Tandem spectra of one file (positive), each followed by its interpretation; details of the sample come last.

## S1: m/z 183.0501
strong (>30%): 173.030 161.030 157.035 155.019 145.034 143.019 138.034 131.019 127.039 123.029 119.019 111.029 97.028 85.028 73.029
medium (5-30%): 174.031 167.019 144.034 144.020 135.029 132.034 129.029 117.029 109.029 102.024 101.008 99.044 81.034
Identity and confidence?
Losses from the precursor: C2H4 to 155.019, C2H4O2 to 123.029. Fragments with one fitting formula: 73.029 C3H5O2+. No confident formula. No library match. tR 71 s.

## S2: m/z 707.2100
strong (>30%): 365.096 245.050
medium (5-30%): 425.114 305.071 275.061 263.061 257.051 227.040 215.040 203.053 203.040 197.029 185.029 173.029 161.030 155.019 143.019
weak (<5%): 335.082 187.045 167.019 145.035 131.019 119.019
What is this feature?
Ranked ion formulas (unconfirmed): C23H39N4O21+ (score 0.55, explains 93%). The first would be C23H38N4O21 as [M+H]+. Under C23H39N4O21+: fragments: 245.050 C6H13O10+, 227.040 C6H11O9+, 215.040 C5H11O9+, 203.040 C4H11O9+, 197.029 C5H9O8+, 185.029 C4H9O8+, 173.029 C3H9O8+, 167.019 C4H7O7+, 143.019 C2H7O7+. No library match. tR 81 s.

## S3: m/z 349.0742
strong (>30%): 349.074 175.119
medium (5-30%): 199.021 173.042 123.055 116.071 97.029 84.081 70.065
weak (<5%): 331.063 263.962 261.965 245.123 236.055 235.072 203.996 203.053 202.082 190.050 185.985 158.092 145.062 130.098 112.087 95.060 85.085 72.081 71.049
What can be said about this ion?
Losses from the precursor: C6H8O6 to 173.042. Fragments with one fitting formula: 130.098 C5H12N3O+, 116.071 C5H10NO2+, 112.087 C5H10N3+, 97.029 C5H5O2+, 95.060 C5H7N2+, 84.081 C5H10N+, 72.081 C4H10N+, 70.065 C4H8N+. Often a marker: 84.081 (lysine or pipecolate immonium), 70.065 (proline immonium); isomers are possible. No confident formula. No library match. tR 103 s.

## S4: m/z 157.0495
strong (>30%): 111.044 [C6H7O2+] 95.049 [C6H7O+] 83.049 [C5H7O+]
medium (5-30%): 157.050 [C7H9O4+ precursor] 146.996 144.966 139.039 [C7H7O3+] 133.975 133.950 133.008 128.986 126.956 125.003 123.966 121.028 [C7H5O2+] 115.964 112.076 97.028 [C5H5O2+] 97.008 93.033 [C6H5O+] 88.953
weak (<5%): 151.961 119.019 105.955 92.948 85.028 [C4H5O2+] 74.938 70.942
Best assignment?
C7H9O4+; most likely C7H8O4 as [M+H]+. No structure assigned. Estimated probability 0.83. tR 108 s.
Structure candidates, most likely first: 0.18 shikimic acid, O=C(O)C1=CC(O)C(O)C(O)C1 as [M+H-H2O]+; 0.08 1,4-dihydroxy-6-oxabicyclo[3.2.1]oct-2-en-7-one, O=C1OC2CC1(O)C=CC2O as [M+H]+; 0.06 3-hydroxy-4,8-dioxatricyclo[4.2.1.03,7]nonan-5-one, O=C1OC2(O)CC3CC1C2O3 as [M+H]+; 0.06 5-hydroxy-3,7-dioxatricyclo[4.2.1.02,4]nonan-8-one, O=C1OC2CC1C1OC1C2O as [M+H]+; 0.05 Doederleinic acid, O=C(O)C1=CC(O)C2OC2C1 as [M+H]+; 0.57 something else

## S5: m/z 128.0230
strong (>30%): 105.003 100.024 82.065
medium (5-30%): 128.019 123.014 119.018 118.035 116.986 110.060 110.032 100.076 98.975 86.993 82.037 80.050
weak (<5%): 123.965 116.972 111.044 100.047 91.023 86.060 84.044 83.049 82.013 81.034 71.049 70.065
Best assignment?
No confident formula. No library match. tR 113 s.

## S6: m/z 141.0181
strong (>30%): 95.013 [C5H3O2+]
medium (5-30%): 141.018 [C6H5O4+ precursor] 135.956 131.974 123.008 117.966 116.972 113.964 112.967 109.028 99.008 [C4H3O3+] 95.049 90.948 85.028 [C4H5O2+] 72.937
weak (<5%): 134.996 130.977 123.044 118.968 117.980 117.946 113.023 [C5H5O3+] 108.958 95.086 81.034 71.940
What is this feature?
Ion formula probably C6H5O4+. May be an in-source fragment. Estimated probability 0.83. tR 126 s.

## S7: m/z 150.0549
strong (>30%): 150.055 [C8H8NO2+ precursor] 122.060 [C7H8NO+] 94.065 [C6H8N+]
medium (5-30%): 122.019 106.065 [C7H8N+] 105.963 99.003 90.903
weak (<5%): 132.102 132.003 126.961 125.961 122.096 116.966 108.958 108.951 108.081 107.950 97.008 95.049 [C6H7O+] 90.948 79.054 [C6H7+] 72.938
What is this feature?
Ion formula probably C8H8NO2+. This spectrum alone may not be enough to confirm it. Estimated probability 0.73. tR 132 s.
Structure candidates for C8H9NO3 [M+H-H2O]+, most likely first: 0.30 Pyridoxal, Cc1ncc(CO)c(C=O)c1O; 0.70 something else

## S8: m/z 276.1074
strong (>30%): 138.055 [C7H8NO2+]
medium (5-30%): 226.893 186.076 [C8H12NO4+] 168.065 [C8H10NO3+] 144.066 [C6H10NO3+] 126.055 [C6H8NO2+] 98.060 [C5H8NO+] 96.044 [C5H6NO+] 84.044 [C4H6NO+]
weak (<5%): 276.108 [C11H18NO7+ precursor] 258.133 252.873 230.139 208.883 180.888 127.039 109.028 [C6H5O2+] 97.028 86.097 81.034
What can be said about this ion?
[M+H-H2O]+ of C11H19NO8; best candidate, uncertain: N-Acetylmuramic Acid, CC(=O)NC1C(O)OC(CO)C(O)C1OC(C)C(=O)O. Likely class: Organooxygen compounds. Estimated probability 0.67. tR 142 s.
Structure candidates, most likely first: 0.67 N-Acetylmuramic Acid, CC(=O)NC1C(O)OC(CO)C(O)C1OC(C)C(=O)O as [M+H-H2O]+; 0.13 CC(O)=NC1C2OCC(O2)C(O)C1OC(C)C(=O)O as [M+H]+; 0.20 something else

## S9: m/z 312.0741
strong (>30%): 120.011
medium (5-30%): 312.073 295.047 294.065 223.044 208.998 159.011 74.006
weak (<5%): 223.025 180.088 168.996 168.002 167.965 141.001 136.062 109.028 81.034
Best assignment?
Losses from the precursor: NH3 to 295.047. Ranked ion formulas (unconfirmed): C10H18NO8S+ (score 0.41, explains 67%). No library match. tR 144 s.

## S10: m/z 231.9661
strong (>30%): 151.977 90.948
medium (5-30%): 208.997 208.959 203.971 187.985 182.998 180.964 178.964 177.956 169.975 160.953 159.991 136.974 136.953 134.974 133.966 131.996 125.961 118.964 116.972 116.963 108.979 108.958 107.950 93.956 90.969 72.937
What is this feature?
Likely inorganic or metal-containing ion. Estimated probability 0.80. tR 151 s.

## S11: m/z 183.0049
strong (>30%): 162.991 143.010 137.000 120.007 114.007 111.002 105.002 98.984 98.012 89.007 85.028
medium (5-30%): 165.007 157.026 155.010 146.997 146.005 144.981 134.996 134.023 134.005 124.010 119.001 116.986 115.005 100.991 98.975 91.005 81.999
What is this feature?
Losses from the precursor: CO to 155.010, CH2O2 to 137.000, H3PO4 to 85.028. Fragments with one fitting formula: 85.028 C4H5O2+. Ranked ion formulas (unconfirmed): C4H8O6P+ (score 0.13, explains 38%). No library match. tR 152 s.

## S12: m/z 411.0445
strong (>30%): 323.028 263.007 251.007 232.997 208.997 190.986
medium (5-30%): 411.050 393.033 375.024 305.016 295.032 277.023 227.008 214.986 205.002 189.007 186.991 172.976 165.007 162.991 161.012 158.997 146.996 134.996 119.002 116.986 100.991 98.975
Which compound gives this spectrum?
Losses from the precursor: H2O to 393.033. Ranked ion formulas (unconfirmed): C11H15N4O11S+ (score 0.25, explains 95%). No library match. tR 159 s.

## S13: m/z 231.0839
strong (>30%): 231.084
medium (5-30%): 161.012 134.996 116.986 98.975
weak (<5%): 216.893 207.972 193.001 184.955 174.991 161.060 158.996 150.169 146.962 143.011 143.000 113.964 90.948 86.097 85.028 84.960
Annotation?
No confident formula. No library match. tR 183 s.

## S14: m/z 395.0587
strong (>30%): 395.059 [C15H16NaO11+ precursor] 233.027 [C6H10NaO8+] 163.039 [C9H7O3+]
medium (5-30%): 185.021 [C9H6NaO3+] 145.028 [C9H5O2+]
weak (<5%): 388.824 377.052 215.017 147.990 135.043 134.940 113.908 99.957 93.081 91.945
What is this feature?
[M+Na]+ of C15H16O11; best candidate, uncertain: 2-O-caffeoylglucaric acid, O=C(C=Cc1ccc(O)c(O)c1)OC(C(=O)O)C(O)C(O)C(O)C(=O)O. Likely class: Organooxygen compounds. Estimated probability 0.60. tR 183 s.
Structure candidates for C15H16O11 [M+Na]+, most likely first: 0.60 2-O-caffeoylglucaric acid, O=C(C=Cc1ccc(O)c(O)c1)OC(C(=O)O)C(O)C(O)C(O)C(=O)O; 0.04 O=C(C=Cc1ccc(O)c(O)c1)OC(=O)C(O)C(O)C(O)C(O)C(=O)O; 0.36 something else

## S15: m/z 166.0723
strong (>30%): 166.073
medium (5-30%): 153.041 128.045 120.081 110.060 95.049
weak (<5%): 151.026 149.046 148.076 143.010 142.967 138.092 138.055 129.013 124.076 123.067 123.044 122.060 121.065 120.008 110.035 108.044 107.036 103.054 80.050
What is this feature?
C6H8N5O+; most likely C6H7N5O as [M+H]+. No structure assigned. tR 186 s.

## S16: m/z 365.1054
strong (>30%): 365.105 [C12H22NaO11+ precursor] 203.053 [C6H12NaO6+]
medium (5-30%): 346.957 285.011 267.003 208.996 185.042 [C6H10NaO5+] 176.969 98.975
weak (<5%): 284.974 248.991 226.892 190.986 179.048 177.006 174.992 169.002 165.006 161.012 158.997 150.991 134.996 134.958 123.044 [C7H7O2+] 116.986 106.964
Which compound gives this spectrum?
C12H22NaO11+; most likely C12H22O11 as [M+Na]+. No structure assigned. Estimated probability 0.74. tR 192 s.

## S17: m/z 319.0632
strong (>30%): 319.063 [C10H16NaO10+ precursor] 157.011 [C4H6NaO5+]
medium (5-30%): 185.042 [C6H10NaO5+]
weak (<5%): 85.028
Which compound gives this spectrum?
Ion formula probably C10H16NaO10+. Another ion of the same compound would help confirm this. Estimated probability 0.72. tR 196 s.

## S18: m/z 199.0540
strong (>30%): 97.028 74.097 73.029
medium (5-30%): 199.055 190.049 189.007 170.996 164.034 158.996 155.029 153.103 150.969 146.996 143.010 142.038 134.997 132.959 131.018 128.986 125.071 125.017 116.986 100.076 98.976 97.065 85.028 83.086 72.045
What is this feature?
Fragments with one fitting formula: 125.071 C6H9N2O+, 100.076 C5H10NO+, 97.065 C6H9O+, 97.028 C5H5O2+, 85.028 C4H5O2+, 83.086 C6H11+, 73.029 C3H5O2+, 72.045 C3H6NO+. No confident formula. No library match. tR 229 s.

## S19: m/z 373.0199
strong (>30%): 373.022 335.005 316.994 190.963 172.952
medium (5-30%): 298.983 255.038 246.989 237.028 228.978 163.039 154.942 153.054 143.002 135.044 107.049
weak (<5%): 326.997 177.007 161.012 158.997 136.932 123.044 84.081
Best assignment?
Fragments with one fitting formula: 153.054 C8H9O3+, 107.049 C7H7O+. No confident formula. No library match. tR 238 s.

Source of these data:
Organism or sample type: Solanum lycopersicum
MS platform: Q Exactive
Preparation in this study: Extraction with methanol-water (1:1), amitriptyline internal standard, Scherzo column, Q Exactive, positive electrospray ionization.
Run details: material: Seedling; method: Scherzo column, positive ESI, Q Exactive; time: 3 days post planting; extract: methanol-water (1:1)
Dataset: Tomato Endophyte Positive Mode
Accession: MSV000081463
